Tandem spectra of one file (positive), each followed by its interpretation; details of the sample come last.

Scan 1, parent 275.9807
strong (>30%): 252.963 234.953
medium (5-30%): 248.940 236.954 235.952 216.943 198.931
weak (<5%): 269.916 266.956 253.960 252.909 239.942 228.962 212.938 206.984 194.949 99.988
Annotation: Reads as inorganic or metal-containing ion. Estimated probability 0.80. It comes off at 4.5 min.

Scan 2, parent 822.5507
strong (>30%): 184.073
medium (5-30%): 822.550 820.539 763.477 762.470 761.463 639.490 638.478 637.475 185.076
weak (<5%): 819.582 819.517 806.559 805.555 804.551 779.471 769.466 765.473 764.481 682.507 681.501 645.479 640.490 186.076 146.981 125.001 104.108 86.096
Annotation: Tentative composition C44H80NNaO9P+. What was isolated is the M+2 isotope of that ion. Estimated probability 0.53. It comes off at 9.0 min.

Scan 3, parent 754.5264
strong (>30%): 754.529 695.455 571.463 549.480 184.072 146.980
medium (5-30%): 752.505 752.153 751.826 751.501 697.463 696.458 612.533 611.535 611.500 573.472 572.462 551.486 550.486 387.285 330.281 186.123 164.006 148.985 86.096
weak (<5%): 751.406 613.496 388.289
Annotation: Neutral losses: C3H9N to 695.455. Low-mass fragments fit 86.096 C5H12N+. It comes off at 9.3 min.

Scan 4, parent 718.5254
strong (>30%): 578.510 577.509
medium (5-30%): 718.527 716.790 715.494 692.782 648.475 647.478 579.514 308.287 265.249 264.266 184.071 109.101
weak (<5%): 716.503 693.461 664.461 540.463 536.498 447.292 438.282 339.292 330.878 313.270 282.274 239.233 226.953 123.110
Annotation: Neutral losses: C2H8NO4P to 577.509. Low-mass fragments fit 109.101 C8H13+. It comes off at 9.8 min.

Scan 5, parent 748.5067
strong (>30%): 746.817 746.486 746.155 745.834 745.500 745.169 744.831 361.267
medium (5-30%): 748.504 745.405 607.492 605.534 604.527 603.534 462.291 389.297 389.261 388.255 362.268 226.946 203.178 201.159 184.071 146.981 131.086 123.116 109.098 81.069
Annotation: Low-mass fragments fit 131.086 C10H11+. It comes off at 10.2 min.

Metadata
Source: Mus musculus
Mass spectrometer: impact
Preparation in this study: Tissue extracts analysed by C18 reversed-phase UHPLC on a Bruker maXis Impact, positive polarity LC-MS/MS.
This injection: method: C18 RP-UHPLC positive maXis Impact; material: uterus
Keywords: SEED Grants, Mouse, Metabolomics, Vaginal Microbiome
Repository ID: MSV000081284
